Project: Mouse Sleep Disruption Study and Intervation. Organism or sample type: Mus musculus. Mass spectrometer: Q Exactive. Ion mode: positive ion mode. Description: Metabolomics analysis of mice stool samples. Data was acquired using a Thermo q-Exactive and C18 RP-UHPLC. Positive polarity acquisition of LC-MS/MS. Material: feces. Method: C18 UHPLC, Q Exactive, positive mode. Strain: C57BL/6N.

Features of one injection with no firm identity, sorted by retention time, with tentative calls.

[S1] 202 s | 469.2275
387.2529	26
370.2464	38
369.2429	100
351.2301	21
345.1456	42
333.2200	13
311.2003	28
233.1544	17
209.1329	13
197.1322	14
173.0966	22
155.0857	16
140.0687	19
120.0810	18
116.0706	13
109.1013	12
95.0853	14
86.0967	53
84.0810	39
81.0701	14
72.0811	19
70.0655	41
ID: Low-mass fragments fit 155.0857 C12H11+, 116.0706 C5H10NO2+, 95.0853 C7H11+, 86.0967 C5H12N+, 84.0810 C5H10N+, 81.0701 C6H9+, 72.0811 C4H10N+, 70.0655 C4H8N+. Often a marker: 86.0967 (leucine or isoleucine immonium), 84.0810 (lysine or pipecolate immonium), 70.0655 (proline immonium); isomers are possible.

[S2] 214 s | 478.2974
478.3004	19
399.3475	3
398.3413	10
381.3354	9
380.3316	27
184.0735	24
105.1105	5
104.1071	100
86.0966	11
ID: Low-mass fragments fit 104.1071 C5H14NO+, 86.0966 C5H12N+. Often a marker: 104.1071 (choline); isomers are possible. Formula candidates: C27H44NO4S+ (83% of fragment height).

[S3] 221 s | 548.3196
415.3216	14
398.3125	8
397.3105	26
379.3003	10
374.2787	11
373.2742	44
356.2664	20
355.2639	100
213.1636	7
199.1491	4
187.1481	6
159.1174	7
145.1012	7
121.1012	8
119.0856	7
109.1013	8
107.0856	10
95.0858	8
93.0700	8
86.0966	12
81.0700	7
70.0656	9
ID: Low-mass fragments fit 159.1174 C12H15+, 121.1012 C9H13+, 109.1013 C8H13+, 107.0856 C8H11+, 95.0858 C7H11+, 93.0700 C7H9+, 86.0966 C5H12N+, 70.0656 C4H8N+.

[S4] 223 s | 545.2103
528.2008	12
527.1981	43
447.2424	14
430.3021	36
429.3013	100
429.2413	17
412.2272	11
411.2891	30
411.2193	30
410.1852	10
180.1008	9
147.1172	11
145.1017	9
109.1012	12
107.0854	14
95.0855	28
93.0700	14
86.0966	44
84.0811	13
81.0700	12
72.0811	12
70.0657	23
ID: Losses from the precursor: H2O to 527.1981. Low-mass fragments fit 109.1012 C8H13+, 107.0854 C8H11+, 95.0855 C7H11+, 93.0700 C7H9+, 86.0966 C5H12N+, 84.0811 C5H10N+, 81.0700 C6H9+, 70.0657 C4H8N+. Often a marker: 86.0966 (leucine or isoleucine immonium), 70.0657 (proline immonium); isomers are possible.

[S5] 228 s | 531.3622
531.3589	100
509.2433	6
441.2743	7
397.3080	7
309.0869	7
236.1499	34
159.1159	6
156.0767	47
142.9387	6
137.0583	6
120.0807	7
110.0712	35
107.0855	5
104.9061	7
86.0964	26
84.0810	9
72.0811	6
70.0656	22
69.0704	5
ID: Tentative composition C30H48N3O5+. What was isolated is the M+1 isotope of that ion.

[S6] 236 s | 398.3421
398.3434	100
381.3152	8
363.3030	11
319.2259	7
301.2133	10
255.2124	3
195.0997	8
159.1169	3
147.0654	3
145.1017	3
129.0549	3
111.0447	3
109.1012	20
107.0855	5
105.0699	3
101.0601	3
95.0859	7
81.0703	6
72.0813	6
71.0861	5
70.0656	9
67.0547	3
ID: Losses from the precursor: NH3 to 381.3152. Tentative composition C27H44NO+. A better scan would help confirm this.
Structure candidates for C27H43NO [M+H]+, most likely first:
  0.11 Solanidine, CC1CCC2C(C)C3C(CC4C5CC=C6CC(O)CCC6(C)C5CCC43C)N2C1
  0.89 something else

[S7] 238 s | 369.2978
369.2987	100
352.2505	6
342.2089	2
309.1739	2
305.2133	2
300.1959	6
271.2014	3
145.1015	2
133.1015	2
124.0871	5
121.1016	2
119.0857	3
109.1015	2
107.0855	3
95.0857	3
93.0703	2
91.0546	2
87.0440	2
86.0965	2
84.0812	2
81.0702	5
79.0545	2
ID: Low-mass fragments fit 145.1015 C11H13+, 119.0857 C9H11+, 107.0855 C8H11+, 95.0857 C7H11+, 87.0440 C4H7O2+, 86.0965 C5H12N+, 84.0812 C5H10N+, 81.0702 C6H9+. Often a marker: 86.0965 (leucine or isoleucine immonium), 84.0812 (lysine or pipecolate immonium); isomers are possible.

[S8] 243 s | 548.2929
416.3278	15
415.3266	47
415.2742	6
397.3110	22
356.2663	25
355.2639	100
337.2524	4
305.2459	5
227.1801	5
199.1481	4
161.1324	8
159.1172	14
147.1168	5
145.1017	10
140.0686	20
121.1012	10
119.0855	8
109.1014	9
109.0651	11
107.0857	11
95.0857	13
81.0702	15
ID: Low-mass fragments fit 159.1172 C12H15+, 145.1017 C11H13+, 121.1012 C9H13+, 109.1014 C8H13+, 109.0651 C7H9O+, 107.0857 C8H11+, 95.0857 C7H11+, 81.0702 C6H9+.

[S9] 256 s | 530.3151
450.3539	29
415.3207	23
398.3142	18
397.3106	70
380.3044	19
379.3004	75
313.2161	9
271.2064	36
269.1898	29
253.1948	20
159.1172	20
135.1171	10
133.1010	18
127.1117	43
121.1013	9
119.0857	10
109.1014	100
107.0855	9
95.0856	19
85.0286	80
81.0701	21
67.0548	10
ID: Low-mass fragments fit 159.1172 C12H15+, 135.1171 C10H15+, 133.1010 C10H13+, 109.1014 C8H13+, 95.0856 C7H11+, 85.0286 C4H5O2+, 81.0701 C6H9+, 67.0548 C5H7+.

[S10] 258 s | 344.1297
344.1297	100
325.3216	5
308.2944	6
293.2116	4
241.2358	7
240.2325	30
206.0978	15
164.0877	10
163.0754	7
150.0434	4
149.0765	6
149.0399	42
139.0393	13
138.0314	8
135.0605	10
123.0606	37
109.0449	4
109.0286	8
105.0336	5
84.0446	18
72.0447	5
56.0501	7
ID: Fragments: 149.0399 C9H6FO+, 123.0606 C8H8F+. Tentatively O=C1CC(c2ccc(F)cc2)C(COc2ccc3c(c2)OCO3)CN1 or a related isomer (C19H18FNO4, [M+H]+).
Structure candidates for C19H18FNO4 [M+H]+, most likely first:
  0.32 O=C1CC(c2ccc(F)cc2)C(COc2ccc3c(c2)OCO3)CN1
  0.10 O=C(Oc1ccc2c(c1)OCO2)C1CNCCC1c1ccc(F)cc1
  0.58 something else

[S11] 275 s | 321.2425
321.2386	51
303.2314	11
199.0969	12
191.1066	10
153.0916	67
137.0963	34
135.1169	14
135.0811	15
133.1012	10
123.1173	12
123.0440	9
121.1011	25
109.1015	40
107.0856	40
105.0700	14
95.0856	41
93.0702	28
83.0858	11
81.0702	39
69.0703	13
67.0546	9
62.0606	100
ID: Losses from the precursor: H2O to 303.2314. Low-mass fragments fit 135.0811 C9H11O+, 121.1011 C9H13+, 109.1015 C8H13+, 107.0856 C8H11+, 95.0856 C7H11+, 93.0702 C7H9+, 81.0702 C6H9+, 62.0606 C2H8NO+.

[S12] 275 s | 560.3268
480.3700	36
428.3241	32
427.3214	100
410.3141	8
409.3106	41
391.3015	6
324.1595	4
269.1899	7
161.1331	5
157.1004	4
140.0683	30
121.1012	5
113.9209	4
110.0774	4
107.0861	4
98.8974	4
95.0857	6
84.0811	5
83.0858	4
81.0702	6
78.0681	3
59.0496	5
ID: Losses from the precursor: SO3 to 480.3700. Tentative composition C28H50NO8S+.

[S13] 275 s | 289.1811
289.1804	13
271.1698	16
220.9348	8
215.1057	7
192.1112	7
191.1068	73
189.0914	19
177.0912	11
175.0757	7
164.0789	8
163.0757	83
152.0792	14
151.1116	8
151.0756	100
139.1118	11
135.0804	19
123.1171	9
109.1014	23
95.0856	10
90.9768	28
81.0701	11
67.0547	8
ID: Losses from the precursor: H2O to 271.1698. Ion C18H25O3+, likely [M+H]+ of C18H24O3; structure open.

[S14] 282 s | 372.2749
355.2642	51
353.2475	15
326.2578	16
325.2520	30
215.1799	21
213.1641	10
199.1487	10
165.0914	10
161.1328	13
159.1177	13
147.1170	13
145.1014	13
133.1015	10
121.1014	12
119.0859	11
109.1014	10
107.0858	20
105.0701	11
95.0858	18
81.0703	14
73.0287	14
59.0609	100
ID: Tentative composition C20H38NO5+. Another ion of the same compound would help confirm this. Some main peaks are unassigned, so the spectrum may be mixed.

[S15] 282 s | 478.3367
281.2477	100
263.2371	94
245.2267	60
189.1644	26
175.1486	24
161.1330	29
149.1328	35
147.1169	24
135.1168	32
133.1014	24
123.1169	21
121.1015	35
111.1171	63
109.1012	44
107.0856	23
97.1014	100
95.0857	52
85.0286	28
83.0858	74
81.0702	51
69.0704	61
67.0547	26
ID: Low-mass fragments fit 121.1015 C9H13+, 111.1171 C8H15+, 109.1012 C8H13+, 97.1014 C7H13+, 95.0857 C7H11+, 83.0858 C6H11+, 81.0702 C6H9+, 69.0704 C5H9+. Formula candidates: C24H48NO8+ (93% of fragment height); C28H48NO3S+ (100% of fragment height). Top candidate: [M+NH4]+ of C24H44O8. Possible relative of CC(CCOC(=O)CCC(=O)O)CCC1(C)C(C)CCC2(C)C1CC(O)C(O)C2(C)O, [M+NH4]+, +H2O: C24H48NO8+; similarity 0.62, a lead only.

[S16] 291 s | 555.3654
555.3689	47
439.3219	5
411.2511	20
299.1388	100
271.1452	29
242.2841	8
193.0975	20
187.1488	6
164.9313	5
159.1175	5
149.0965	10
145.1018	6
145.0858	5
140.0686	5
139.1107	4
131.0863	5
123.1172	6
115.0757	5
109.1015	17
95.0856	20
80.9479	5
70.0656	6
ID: Low-mass fragments fit 159.1175 C12H15+, 149.0965 C10H13O+, 145.1018 C11H13+, 123.1172 C9H15+, 115.0757 C6H11O2+, 109.1015 C8H13+, 95.0856 C7H11+, 70.0656 C4H8N+. Formula candidates: C29H51N2O8+ (87% of fragment height).
